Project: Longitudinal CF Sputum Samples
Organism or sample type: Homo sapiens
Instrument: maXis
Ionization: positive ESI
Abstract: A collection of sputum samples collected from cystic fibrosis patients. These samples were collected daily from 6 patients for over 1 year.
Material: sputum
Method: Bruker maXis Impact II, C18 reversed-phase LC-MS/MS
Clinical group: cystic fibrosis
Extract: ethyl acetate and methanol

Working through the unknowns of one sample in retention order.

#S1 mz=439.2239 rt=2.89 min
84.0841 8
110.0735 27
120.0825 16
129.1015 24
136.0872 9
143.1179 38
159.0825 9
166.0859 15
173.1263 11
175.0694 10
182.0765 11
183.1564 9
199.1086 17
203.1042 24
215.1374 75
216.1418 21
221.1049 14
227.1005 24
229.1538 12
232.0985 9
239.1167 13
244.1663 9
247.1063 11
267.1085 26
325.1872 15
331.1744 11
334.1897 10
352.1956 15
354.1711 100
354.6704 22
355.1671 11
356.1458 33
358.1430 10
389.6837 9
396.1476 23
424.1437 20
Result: Small ions: 143.1179 C7H15N2O+, 129.1015 C6H13N2O+. No formula scored well. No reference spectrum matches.

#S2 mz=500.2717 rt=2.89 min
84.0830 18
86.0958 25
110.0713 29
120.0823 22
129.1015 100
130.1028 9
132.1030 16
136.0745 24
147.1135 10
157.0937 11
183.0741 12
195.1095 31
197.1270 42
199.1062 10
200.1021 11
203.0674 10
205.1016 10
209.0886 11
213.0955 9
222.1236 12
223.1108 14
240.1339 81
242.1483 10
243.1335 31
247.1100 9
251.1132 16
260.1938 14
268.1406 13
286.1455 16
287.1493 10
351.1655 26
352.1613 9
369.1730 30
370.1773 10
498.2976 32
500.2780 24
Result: Ion formula probably C22H38N5O8+. Estimated probability 0.54.
Peak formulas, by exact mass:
- m/z 86.0958 C5H12N+
- m/z 110.0713 C5H8N3+
- m/z 129.1015 C6H13N2O+
- m/z 136.0745 C8H10NO+
- m/z 200.1021 C8H14N3O3+
- m/z 205.1016 C16H13+
- m/z 213.0955 C7H17O7+
- m/z 222.1236 C11H16N3O2+
- m/z 223.1108 C16H15O+
- m/z 240.1339 C11H18N3O3+
- m/z 243.1335 C11H19N2O4+
- m/z 251.1132 C11H15N4O3+
- m/z 268.1406 C11H18N5O3+
- m/z 287.1493 C14H23O6+
- m/z 351.1655 C16H23N4O5+
- m/z 352.1613 C15H22N5O5+

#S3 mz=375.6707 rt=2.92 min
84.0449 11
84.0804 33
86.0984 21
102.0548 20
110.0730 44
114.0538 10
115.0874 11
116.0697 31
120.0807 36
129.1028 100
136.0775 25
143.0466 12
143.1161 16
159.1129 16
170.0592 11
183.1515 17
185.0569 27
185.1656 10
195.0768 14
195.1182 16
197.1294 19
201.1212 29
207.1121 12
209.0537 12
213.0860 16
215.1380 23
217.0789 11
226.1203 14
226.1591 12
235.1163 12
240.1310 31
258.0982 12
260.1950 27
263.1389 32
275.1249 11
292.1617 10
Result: Small ions: 159.1129 C7H15N2O2+, 120.0807 C8H10N+, 116.0697 C5H10NO2+, 102.0548 C4H8NO2+, 84.0804 C5H10N+. Often a marker: 120.0807 (phenylalanine immonium), 84.0804 (lysine or pipecolate immonium); isomers are possible. No formula scored well. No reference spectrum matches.

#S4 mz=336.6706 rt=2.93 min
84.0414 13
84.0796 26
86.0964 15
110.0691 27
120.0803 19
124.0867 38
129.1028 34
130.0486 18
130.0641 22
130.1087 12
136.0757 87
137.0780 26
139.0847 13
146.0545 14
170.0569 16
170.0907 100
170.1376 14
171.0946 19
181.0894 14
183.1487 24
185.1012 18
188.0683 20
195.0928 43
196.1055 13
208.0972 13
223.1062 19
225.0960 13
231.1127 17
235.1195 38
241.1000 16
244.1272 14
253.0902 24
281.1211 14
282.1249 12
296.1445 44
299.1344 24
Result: Small ions: 136.0757 C8H10NO+, 124.0867 C6H10N3+, 120.0803 C8H10N+, 86.0964 C5H12N+. Often a marker: 136.0757 (tyrosine immonium), 120.0803 (phenylalanine immonium); isomers are possible. No formula scored well. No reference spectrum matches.

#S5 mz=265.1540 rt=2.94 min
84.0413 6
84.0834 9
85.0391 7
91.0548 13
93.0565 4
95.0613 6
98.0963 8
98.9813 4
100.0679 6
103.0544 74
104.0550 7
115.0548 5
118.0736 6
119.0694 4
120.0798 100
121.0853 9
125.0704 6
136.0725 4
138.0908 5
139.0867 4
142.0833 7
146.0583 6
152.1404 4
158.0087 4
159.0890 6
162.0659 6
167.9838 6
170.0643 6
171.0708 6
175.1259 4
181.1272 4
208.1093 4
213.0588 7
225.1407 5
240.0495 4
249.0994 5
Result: Likely formula C14H20N2O3 ([M+H]+, ion C14H21N2O3+). Likely class: Carboxylic acids and derivatives. A better scan would help confirm this. Estimated probability 0.91.
Peak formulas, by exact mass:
- m/z 85.0391 C3H5N2O+
- m/z 91.0548 C7H7+
- m/z 98.0963 C6H12N+
- m/z 103.0544 C8H7+
- m/z 115.0548 C9H7+
- m/z 120.0798 C8H10N+
- m/z 125.0704 C6H9N2O+
- m/z 138.0908 C8H12NO+
- m/z 139.0867 C7H11N2O+

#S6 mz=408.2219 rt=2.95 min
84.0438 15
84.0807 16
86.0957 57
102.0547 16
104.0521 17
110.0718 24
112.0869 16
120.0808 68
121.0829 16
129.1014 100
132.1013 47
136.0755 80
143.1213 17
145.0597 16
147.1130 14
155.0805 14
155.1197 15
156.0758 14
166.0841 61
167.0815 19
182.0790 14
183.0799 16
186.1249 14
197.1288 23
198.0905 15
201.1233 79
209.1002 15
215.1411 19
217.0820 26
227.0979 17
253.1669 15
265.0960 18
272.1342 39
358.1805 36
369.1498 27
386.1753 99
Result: Small ions: 167.0815 C8H11N2O2+, 156.0758 C6H10N3O2+, 147.1130 C6H15N2O2+, 136.0755 C8H10NO+, 132.1013 C6H14NO2+, 120.0808 C8H10N+, 112.0869 C5H10N3+, 102.0547 C4H8NO2+, 86.0957 C5H12N+, 84.0807 C5H10N+, 84.0438 C4H6NO+. Often a marker: 136.0755 (tyrosine immonium), 120.0808 (phenylalanine immonium), 86.0957 (leucine or isoleucine immonium); isomers are possible. No formula scored well. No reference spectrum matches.

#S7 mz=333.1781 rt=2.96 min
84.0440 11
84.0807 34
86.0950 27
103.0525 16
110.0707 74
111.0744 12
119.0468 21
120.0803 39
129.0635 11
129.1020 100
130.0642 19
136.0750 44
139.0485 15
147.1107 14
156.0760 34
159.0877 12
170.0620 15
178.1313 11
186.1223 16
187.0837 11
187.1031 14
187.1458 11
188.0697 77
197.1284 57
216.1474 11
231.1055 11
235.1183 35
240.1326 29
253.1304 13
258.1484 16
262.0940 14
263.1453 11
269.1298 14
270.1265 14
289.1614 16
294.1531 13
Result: Ion formula probably C16H26N2NaO4+. A better scan would help confirm this. Estimated probability 0.71.
Peak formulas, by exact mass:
- m/z 84.0440 C4H6NO+
- m/z 84.0807 C5H10N+
- m/z 119.0468 C6H8NaO+
- m/z 120.0803 C8H10N+
- m/z 129.0635 C3H10N2NaO2+
- m/z 129.1020 C6H13N2O+
- m/z 130.0642 C9H8N+
- m/z 136.0750 C8H10NO+
- m/z 187.0837 C9H12N2NaO+
- m/z 197.1284 C10H17N2O2+
- m/z 258.1484 C16H20NO2+ (H6NNaO2 lost)

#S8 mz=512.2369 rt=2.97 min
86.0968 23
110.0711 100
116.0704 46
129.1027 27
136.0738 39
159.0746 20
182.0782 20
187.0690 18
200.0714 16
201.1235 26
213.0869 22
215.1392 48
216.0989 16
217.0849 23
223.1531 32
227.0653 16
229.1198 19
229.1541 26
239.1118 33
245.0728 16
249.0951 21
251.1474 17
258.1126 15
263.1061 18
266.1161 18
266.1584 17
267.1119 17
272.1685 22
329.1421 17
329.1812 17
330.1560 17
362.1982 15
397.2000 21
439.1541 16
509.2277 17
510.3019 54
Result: Small ions: 116.0704 C5H10NO2+, 110.0711 C5H8N3+, 86.0968 C5H12N+. Often a marker: 110.0711 (histidine immonium), 86.0968 (leucine or isoleucine immonium); isomers are possible. No formula scored well. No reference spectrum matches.

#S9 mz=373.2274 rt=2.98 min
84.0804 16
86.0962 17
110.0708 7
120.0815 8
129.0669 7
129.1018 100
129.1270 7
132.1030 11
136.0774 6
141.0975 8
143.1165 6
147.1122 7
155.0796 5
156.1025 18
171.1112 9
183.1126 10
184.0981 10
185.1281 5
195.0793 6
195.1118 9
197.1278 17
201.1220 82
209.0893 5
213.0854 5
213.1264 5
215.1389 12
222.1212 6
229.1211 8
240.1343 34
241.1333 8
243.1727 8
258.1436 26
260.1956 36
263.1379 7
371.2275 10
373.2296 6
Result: Small ions: 147.1122 C6H15N2O2+, 129.1270 C8H17O+, 129.1018 C6H13N2O+, 110.0708 C5H8N3+, 86.0962 C5H12N+, 84.0804 C5H10N+. Often a marker: 86.0962 (leucine or isoleucine immonium), 84.0804 (lysine or pipecolate immonium); isomers are possible. No formula scored well. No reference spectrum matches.

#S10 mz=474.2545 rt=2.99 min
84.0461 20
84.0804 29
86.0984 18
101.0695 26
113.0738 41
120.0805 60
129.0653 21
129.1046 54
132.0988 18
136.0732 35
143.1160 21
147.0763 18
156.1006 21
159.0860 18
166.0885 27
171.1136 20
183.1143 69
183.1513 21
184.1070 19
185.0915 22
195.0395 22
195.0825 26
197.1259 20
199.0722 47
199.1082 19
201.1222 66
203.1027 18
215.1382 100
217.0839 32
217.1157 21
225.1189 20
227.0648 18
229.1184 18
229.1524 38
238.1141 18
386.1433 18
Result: Ion formula probably C20H36N5O8+. A better scan would help confirm this. Estimated probability 0.79.
Peak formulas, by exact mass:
- m/z 84.0804 C5H10N+
- m/z 120.0805 C8H10N+
- m/z 129.0653 C5H9N2O2+
- m/z 147.0763 C5H11N2O3+
- m/z 156.1006 C8H14NO2+
- m/z 184.1070 C8H14N3O2+
- m/z 185.0915 C8H13N2O3+
- m/z 195.0395 C8H7N2O4+
- m/z 197.1259 C8H15N5O+•
- m/z 199.1082 C9H15N2O3+
- m/z 201.1222 C9H17N2O3+
- m/z 203.1027 C8H15N2O4+
- m/z 215.1382 C10H19N2O3+
- m/z 217.0839 C11H11N3O2+•
- m/z 225.1189 C6H17N4O5+
- m/z 227.0648 C9H11N2O5+
- m/z 229.1184 C10H17N2O4+
- m/z 238.1141 C6H16N5O5+
- m/z 386.1433 C15H22N4O8+•

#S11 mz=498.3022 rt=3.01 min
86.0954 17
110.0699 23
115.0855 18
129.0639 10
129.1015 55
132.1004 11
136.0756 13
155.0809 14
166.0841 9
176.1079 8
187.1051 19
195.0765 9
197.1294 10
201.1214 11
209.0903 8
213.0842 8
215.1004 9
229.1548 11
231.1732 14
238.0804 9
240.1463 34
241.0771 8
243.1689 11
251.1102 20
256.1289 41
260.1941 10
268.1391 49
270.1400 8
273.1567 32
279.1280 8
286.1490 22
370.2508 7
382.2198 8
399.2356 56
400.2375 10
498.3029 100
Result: Likely formula C22H39N7O6 ([M+H]+, ion C22H40N7O6+). A better scan would help confirm this. Estimated probability 0.91.
Possible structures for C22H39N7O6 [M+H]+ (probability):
- CC(C)CC(NC(=O)C(CCCNC(=N)N)NC(=O)C1CCC(=O)N1)C(=O)NC(C(=O)O)C(C)C (in silico) (0.11)
- CCC(C)C(NC(=O)C(CCCNC(=N)N)NC(=O)C1CCC(=O)N1)C(=O)NC(C(=O)O)C(C)C (in silico) (0.04)
- other (0.85)
Peak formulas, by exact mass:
- m/z 86.0954 C5H12N+
- m/z 115.0855 C5H11N2O+
- m/z 129.1015 C6H13N2O+
- m/z 136.0756 C8H10NO+
- m/z 155.0809 C7H11N2O2+
- m/z 195.0765 C9H11N2O3+
- m/z 209.0903 C8H11N5O2+•
- m/z 213.0842 C7H11N5O3+•
- m/z 215.1004 C7H13N5O3+•
- m/z 229.1548 C11H21N2O3+
- m/z 231.1732 C16H23O+
- m/z 238.0804 C8H10N6O3+•
- m/z 240.1463 C12H20N2O3+•
- m/z 243.1689 C12H23N2O3+
- m/z 268.1391 C11H18N5O3+
- m/z 270.1400 C7H20N5O6+
- m/z 382.2198 C16H28N7O4+
- m/z 498.3029 precursor

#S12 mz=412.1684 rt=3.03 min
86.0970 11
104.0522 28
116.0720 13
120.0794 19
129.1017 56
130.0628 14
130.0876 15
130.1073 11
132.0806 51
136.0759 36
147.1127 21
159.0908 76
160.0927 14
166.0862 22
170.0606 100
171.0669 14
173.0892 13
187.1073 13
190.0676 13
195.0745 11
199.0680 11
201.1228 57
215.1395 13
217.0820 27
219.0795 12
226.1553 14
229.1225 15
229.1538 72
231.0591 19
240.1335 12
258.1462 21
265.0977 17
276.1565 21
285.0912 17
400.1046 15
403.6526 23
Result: Small ions: 166.0862 C9H12NO2+, 159.0908 C10H11N2+, 147.1127 C6H15N2O2+, 136.0759 C8H10NO+, 132.0806 C9H10N+, 129.1017 C6H13N2O+. Often a marker: 159.0908 (tryptophan immonium), 136.0759 (tyrosine immonium); isomers are possible. No formula scored well. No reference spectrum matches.

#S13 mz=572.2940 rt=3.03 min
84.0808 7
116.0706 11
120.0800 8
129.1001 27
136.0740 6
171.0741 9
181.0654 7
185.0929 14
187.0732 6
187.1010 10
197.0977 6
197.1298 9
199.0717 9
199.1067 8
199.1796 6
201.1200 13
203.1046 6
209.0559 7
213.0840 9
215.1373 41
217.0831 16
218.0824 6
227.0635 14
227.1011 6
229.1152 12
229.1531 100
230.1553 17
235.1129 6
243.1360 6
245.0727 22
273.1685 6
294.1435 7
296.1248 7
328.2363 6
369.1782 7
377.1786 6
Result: Small ions: 120.0800 C8H10N+, 116.0706 C5H10NO2+, 84.0808 C5H10N+. No formula scored well. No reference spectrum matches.

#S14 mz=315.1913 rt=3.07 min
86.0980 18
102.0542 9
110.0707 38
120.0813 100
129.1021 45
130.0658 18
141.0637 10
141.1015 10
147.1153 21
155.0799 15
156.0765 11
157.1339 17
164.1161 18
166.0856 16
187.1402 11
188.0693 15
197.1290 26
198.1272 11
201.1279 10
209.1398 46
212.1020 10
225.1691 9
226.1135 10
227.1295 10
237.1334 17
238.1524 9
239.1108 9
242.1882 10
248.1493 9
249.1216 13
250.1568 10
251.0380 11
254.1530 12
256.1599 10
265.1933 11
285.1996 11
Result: Ion formula probably C15H27N2O5+. A better scan would help confirm this.

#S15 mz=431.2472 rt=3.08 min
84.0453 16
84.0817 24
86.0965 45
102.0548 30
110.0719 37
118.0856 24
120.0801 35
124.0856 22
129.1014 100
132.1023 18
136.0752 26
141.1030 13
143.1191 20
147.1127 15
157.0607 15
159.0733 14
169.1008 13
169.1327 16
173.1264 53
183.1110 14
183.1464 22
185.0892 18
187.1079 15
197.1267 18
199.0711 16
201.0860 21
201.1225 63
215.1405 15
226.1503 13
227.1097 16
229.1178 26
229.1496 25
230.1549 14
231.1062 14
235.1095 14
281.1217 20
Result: Small ions: 169.1008 C13H13+, 157.0607 C6H9N2O3+, 147.1127 C6H15N2O2+, 136.0752 C8H10NO+, 120.0801 C8H10N+, 118.0856 C5H12NO2+, 102.0548 C4H8NO2+, 86.0965 C5H12N+. Often a marker: 136.0752 (tyrosine immonium), 120.0801 (phenylalanine immonium), 86.0965 (leucine or isoleucine immonium); isomers are possible. No formula scored well. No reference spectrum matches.
